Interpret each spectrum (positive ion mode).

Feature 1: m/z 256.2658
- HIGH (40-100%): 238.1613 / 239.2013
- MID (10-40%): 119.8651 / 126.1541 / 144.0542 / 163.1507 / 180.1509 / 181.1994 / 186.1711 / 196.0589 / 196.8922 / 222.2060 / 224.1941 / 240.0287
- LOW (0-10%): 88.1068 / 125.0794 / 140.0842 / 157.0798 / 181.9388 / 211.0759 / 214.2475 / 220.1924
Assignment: Tentative composition C16H34NO+. Much of the strong signal is not assigned to this ion. Retention time: 79.9 min.

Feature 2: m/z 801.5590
- HIGH (40-100%): 219.1758 [C15H23O+]
- MID (10-40%): 184.0753
- LOW (0-10%): 95.0864 / 97.1015 / 111.1172 [C8H15+] / 134.1149 / 152.1305 / 156.9254 / 221.9560 / 319.7144 / 325.9891 / 337.9441 / 363.7198 / 395.1626 / 454.1106 / 517.1647 / 567.6065 / 632.8858 / 682.4503 / 760.4067 / 780.6705 / 795.3931
Assignment: [M+NH4]+ of C48H69N3O6; best candidate, uncertain: Irganox 3114, CC(C)(C)c1cc(Cn2c(=O)n(Cc3cc(C(C)(C)C)c(O)c(C(C)(C)C)c3)c(=O)n(Cc3cc(C(C)(C)C)c(O)c(C(C)(C)C)c3)c2=O)cc(C(C)(C)C)c1O. (p = 0.52). Retention time: 75.8 min.
Chance of each structure for C48H69N3O6 [M+NH4]+: 52% Irganox 3114, CC(C)(C)c1cc(Cn2c(=O)n(Cc3cc(C(C)(C)C)c(O)c(C(C)(C)C)c3)c(=O)n(Cc3cc(C(C)(C)C)c(O)c(C(C)(C)C)c3)c2=O)cc(C(C)(C)C)c1O; 4% CC(C)Cc1cc(Cn2c(=O)n(Cc3cc(CC(C)C)c(O)c(C(C)(C)C)c3)c(=O)n(Cc3cc(CC(C)C)c(O)c(C(C)(C)C)c3)c2=O)cc(C(C)(C)C)c1O; 44% other

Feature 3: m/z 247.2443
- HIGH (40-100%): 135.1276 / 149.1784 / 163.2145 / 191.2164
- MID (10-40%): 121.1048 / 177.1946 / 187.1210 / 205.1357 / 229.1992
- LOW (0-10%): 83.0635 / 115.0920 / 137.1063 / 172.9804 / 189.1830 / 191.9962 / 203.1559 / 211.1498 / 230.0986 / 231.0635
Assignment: Composition C18H31+; not identified further. This scan alone may not settle the call. Much of the strong signal is not assigned to this ion. Retention time: 79.2 min.

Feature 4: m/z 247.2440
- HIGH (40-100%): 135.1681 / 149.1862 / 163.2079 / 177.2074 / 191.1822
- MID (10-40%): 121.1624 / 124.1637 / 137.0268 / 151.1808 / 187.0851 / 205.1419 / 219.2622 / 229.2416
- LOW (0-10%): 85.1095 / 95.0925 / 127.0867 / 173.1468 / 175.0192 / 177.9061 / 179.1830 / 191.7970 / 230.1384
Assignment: Composition C18H31+; not identified further. This scan alone may not settle the call. Much of the strong signal is not assigned to this ion. Retention time: 78.1 min.

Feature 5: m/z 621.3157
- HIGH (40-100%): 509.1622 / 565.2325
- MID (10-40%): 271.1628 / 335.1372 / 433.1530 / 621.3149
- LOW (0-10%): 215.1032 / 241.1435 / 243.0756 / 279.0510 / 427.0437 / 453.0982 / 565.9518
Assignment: Composition C33H51O7P2+; not identified further. This scan alone may not settle the call. Much of the strong signal is not assigned to this ion. Retention time: 79.5 min.

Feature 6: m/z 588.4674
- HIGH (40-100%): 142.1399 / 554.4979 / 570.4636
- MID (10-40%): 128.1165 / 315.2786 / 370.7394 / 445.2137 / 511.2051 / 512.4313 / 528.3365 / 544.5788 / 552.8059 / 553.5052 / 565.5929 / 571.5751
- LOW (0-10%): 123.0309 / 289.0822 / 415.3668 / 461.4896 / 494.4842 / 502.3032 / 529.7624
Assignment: Tentative composition C36H62NO5+. Retention time: 78.3 min.

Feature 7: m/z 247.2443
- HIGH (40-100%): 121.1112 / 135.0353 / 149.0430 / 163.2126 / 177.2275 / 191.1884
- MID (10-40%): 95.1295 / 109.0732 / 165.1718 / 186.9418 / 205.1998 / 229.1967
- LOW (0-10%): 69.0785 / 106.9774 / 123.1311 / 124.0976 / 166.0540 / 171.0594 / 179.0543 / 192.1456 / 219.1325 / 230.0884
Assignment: Composition C18H31+; not identified further. This scan alone may not settle the call. Much of the strong signal is not assigned to this ion. Retention time: 79.2 min.

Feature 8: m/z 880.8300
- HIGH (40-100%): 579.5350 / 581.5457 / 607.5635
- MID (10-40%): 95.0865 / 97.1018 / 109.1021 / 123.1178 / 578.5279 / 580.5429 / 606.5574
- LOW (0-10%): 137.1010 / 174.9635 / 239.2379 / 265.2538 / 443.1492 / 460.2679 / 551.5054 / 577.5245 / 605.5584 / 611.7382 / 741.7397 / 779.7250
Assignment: Tentative composition C55H108NO6+. What was isolated is the M+2 isotope of that ion. Retention time: 75.2 min.

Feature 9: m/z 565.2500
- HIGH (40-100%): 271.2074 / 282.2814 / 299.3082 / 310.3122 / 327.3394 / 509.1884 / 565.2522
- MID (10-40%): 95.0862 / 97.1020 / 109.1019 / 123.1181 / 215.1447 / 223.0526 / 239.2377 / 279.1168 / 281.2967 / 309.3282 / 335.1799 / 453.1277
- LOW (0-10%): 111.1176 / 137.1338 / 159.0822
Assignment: Small ions: 137.1338 C10H17+, 123.1181 C9H15+, 111.1176 C8H15+, 109.1019 C8H13+, 97.1020 C7H13+, 95.0862 C7H11+. Retention time: 75.5 min.

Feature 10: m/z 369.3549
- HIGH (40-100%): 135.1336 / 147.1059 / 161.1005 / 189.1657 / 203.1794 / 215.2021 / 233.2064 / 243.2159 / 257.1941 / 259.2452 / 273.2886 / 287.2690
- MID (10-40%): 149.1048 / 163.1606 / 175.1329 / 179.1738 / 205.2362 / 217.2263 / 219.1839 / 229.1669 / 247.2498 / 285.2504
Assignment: Composition C27H45+; not identified further. This scan alone may not settle the call. Much of the strong signal is not assigned to this ion. Retention time: 76.2 min.

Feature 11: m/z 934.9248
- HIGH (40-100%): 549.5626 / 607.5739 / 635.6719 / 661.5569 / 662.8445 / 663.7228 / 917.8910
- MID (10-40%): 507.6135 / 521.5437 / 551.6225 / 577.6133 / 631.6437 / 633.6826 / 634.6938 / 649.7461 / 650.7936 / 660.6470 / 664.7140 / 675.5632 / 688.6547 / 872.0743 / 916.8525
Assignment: Tentative composition C60H120NO5+. Retention time: 75.9 min.

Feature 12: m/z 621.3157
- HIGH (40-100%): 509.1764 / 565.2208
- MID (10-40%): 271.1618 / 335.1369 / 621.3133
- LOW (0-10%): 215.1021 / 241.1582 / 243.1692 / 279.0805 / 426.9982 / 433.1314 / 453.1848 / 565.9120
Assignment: Composition C33H51O7P2+; not identified further. This scan alone may not settle the call. Much of the strong signal is not assigned to this ion. Retention time: 79.4 min.

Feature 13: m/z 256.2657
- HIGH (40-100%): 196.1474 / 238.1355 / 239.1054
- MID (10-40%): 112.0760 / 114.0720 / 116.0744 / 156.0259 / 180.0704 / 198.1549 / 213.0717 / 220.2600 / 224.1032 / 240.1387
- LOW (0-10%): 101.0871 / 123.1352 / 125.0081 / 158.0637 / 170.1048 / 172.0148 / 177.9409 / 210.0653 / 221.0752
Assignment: Tentative composition C16H34NO+. Much of the strong signal is not assigned to this ion. Retention time: 76.6 min.

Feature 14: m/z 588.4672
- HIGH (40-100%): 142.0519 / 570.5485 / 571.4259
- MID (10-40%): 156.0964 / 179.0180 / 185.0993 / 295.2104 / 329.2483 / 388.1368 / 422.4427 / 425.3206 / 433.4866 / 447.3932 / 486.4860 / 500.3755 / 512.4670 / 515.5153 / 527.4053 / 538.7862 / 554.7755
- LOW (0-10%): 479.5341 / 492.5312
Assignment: Tentative composition C36H62NO5+. Retention time: 79.3 min.

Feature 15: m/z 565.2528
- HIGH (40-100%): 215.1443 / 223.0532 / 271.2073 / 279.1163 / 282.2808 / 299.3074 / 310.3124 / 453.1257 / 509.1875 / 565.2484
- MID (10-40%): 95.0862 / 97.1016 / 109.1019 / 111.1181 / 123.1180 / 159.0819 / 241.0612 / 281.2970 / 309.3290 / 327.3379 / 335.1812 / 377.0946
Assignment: Small ions: 123.1180 C9H15+, 111.1181 C8H15+, 109.1019 C8H13+, 97.1016 C7H13+, 95.0862 C7H11+. Retention time: 76.9 min.

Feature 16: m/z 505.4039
- HIGH (40-100%): 95.0862 [C7H11+] / 97.1017 [C7H13+] / 108.0450 [C6H6NO+] / 109.1020 [C8H13+] / 111.1178 [C8H15+] / 123.1180 [C9H15+]
- MID (10-40%): 142.8286 / 142.8800 / 248.9634 / 339.1516 / 341.0790 / 457.3690
Assignment: Tentative composition C30H53N2O4+. This scan alone may not settle the call. (p = 0.74). Retention time: 75.1 min.

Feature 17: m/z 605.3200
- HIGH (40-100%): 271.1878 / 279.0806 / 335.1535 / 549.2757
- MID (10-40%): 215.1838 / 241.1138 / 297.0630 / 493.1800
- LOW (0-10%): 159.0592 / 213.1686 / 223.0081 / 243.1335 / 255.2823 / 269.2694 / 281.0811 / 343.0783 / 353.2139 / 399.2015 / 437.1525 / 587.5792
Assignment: Composition C33H51O6P2+; not identified further. This scan alone may not settle the call. Retention time: 75.4 min.

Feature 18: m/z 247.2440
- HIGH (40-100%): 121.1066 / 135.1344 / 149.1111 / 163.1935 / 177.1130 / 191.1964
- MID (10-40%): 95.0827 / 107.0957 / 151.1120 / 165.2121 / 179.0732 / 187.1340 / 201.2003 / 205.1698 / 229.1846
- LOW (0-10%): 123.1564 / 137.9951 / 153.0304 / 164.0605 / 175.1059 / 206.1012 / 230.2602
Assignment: Composition C18H31+; not identified further. This scan alone may not settle the call. Much of the strong signal is not assigned to this ion. Retention time: 78.1 min.

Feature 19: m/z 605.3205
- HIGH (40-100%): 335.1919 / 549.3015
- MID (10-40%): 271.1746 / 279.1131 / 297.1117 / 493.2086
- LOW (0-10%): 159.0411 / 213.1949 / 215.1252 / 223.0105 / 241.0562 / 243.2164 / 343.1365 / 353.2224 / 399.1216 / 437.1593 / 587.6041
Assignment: Composition C33H51O6P2+; not identified further. This scan alone may not settle the call. Retention time: 76.5 min.

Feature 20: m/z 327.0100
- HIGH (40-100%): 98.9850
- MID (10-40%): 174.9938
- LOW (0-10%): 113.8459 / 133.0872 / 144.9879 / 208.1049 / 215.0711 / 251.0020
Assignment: Tentative composition C9H19Cl3O4P+. (p = 0.88). Retention time: 80.2 min.
Chance of each structure for C9H18Cl3O4P [M+H]+: 30% Tris(1-chloro-2-propyl)phosphate, CC(CCl)OP(=O)(OC(C)CCl)OC(C)CCl; 4% Tris(2-chloropropyl) phosphate, CC(Cl)COP(=O)(OCC(C)Cl)OCC(C)Cl; 66% other

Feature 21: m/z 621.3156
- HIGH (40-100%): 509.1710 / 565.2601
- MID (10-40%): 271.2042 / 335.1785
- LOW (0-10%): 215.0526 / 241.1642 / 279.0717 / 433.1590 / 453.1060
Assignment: Composition C33H51O7P2+; not identified further. This scan alone may not settle the call. Retention time: 77.2 min.

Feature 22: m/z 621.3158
- HIGH (40-100%): 509.2209 / 565.2908 [C30H47O6P2+ (C3H4O lost)]
- MID (10-40%): 271.2180 / 335.1700
- LOW (0-10%): 215.1184 / 241.1893 / 279.1071 / 433.2103 [C24H35O3P2+ (C9H16O4 lost)] / 453.1574 / 566.0485
Assignment: Likely formula C33H50O7P2 ([M+H]+, ion C33H51O7P2+). This scan alone may not settle the call. (p = 0.89). Retention time: 76.1 min.
Chance of each structure for C33H50O7P2 [M+H]+: 29% CC(C)(C)c1ccc(OP2OCC3(CO2)COP(=O)(Oc2ccc(C(C)(C)C)cc2C(C)(C)C)OC3)c(C(C)(C)C)c1; 3% CC(C)(C)c1ccc(OP2(=O)OCC3(CO2)COP(=O)(c2ccc(C(C)(C)C)cc2C(C)(C)C)OC3)c(C(C)(C)C)c1 (in silico); 68% other

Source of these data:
Organism or sample type: Mus musculus
Mass spectrometer: LTQ Orbitrap Velos
Preparation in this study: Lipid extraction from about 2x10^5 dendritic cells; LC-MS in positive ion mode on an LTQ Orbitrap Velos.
Sample metadata: treatment: West Nile virus wild type (WNV-NY); time: 8 h; material: dendritic cells; method: lipidomics, positive mode, LTQ Orbitrap Velos
Dataset: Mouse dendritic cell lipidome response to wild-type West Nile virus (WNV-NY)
